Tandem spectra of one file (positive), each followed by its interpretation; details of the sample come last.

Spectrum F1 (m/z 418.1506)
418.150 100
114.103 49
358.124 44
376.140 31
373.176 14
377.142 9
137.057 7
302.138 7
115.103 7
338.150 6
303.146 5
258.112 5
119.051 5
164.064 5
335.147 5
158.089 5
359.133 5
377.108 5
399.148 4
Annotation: Precursor loses C2H2O to 376.140. By mass alone: 114.103 C5H12N3+. tR 189 s.

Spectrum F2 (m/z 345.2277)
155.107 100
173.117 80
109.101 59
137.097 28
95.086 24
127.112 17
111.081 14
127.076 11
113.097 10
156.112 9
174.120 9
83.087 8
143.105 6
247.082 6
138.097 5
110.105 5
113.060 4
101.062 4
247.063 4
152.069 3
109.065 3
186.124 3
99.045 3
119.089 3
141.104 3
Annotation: Ion formula probably C18H33O6+. Confidence 0.57. tR 154 s.
Peak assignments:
- m/z 95.086 C7H11+
- m/z 109.101 C8H13+
- m/z 111.081 C7H11O+
- m/z 113.060 C6H9O2+
- m/z 113.097 C7H13O+
- m/z 127.076 C7H11O2+
- m/z 127.112 C8H15O+
- m/z 137.097 C9H13O+
- m/z 155.107 C9H15O2+
- m/z 173.117 C9H17O3+

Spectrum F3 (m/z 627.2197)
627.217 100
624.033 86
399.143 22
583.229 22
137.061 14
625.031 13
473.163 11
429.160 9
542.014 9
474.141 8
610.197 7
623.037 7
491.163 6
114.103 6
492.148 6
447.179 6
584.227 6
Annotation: Precursor loses CO2 to 583.229. By mass alone: 114.103 C5H12N3+. tR 203 s.

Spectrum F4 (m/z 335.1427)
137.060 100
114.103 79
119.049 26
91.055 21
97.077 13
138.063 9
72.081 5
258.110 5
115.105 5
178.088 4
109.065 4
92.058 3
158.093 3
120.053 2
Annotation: By mass alone: 137.060 C8H9O2+, 114.103 C5H12N3+, 91.055 C7H7+, 72.081 C4H10N+. tR 193 s.

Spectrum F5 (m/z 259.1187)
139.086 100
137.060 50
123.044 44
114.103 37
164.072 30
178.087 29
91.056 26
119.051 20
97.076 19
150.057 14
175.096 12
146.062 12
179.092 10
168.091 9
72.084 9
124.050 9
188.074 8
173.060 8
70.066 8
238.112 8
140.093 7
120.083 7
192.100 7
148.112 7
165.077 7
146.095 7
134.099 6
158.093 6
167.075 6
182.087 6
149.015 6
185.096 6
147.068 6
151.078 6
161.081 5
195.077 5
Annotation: By mass alone: 161.081 C7H13O4+, 148.112 C10H14N+, 140.093 C5H10N5+, 137.060 C8H9O2+, 123.044 C7H7O2+, 114.103 C5H12N3+, 97.076 C5H9N2+. tR 195 s.

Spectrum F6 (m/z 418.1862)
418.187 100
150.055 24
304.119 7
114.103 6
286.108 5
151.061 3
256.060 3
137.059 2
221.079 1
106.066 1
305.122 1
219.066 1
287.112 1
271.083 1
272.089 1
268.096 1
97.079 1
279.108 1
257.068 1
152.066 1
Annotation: By mass alone: 114.103 C5H12N3+, 106.066 C7H8N+. tR 200 s.

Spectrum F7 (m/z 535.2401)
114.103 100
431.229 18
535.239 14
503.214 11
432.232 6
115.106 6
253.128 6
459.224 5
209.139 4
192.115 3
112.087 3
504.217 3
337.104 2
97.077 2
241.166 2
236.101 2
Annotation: Precursor loses CH4O to 503.214. By mass alone: 114.103 C5H12N3+. tR 197 s.

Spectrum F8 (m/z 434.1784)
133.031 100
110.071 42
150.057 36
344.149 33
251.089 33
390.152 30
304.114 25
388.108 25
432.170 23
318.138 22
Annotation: Precursor loses C12H20O10 to 110.071. By mass alone: 110.071 C5H8N3+. tR 177 s.

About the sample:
Source given for the study: food metagenome
Mass spectrometer: maXis
Material: food
Extract: ethanol-water
Method: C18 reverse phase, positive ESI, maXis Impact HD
Title: GFOP - Food - Plate1-26;28
Keywords: Food, Global FoodOmics, GFOP, Beverage
MassIVE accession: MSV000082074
